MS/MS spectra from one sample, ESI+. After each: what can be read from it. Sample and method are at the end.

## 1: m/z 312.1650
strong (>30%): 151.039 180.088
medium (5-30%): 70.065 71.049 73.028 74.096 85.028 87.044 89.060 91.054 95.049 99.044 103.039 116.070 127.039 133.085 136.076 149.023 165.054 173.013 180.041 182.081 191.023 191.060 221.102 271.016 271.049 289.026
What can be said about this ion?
Tentative composition C12H26NO8+. A better scan would help confirm this. RT 0.5 min.

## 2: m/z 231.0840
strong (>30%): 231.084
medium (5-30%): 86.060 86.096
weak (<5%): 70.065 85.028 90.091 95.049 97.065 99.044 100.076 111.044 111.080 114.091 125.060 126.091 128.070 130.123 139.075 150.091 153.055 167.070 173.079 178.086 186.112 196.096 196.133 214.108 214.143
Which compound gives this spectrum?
Fragments with one fitting formula: 128.070 C6H10NO2+, 126.091 C7H12NO+, 86.060 C4H8NO+. No confident formula. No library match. RT 0.5 min.

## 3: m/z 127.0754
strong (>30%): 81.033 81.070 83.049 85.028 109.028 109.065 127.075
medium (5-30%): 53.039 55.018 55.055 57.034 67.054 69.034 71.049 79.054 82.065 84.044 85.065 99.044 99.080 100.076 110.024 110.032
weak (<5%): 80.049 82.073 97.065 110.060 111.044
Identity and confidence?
Losses from the precursor: H2O to 109.065, C3H6 to 85.028, CH2O2 to 81.070, C2H6O to 81.033. Peaks explained: 83.049 C5H7O+, 81.070 C6H9+. C7H11O2+; most likely C7H10O2 as [M+H]+. No structure assigned. Confidence 0.80. RT 0.5 min.

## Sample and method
Source given for the study: built environment
Acquired on: Q Exactive
Preparation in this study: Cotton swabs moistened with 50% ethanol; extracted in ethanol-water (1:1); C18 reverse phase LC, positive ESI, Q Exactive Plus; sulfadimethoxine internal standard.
This injection: setting: research building; extract: 50% ethanol; surface location: floor_by_exit; method: C18 positive ESI Q Exactive Plus; material: cloth surface swab
Dataset: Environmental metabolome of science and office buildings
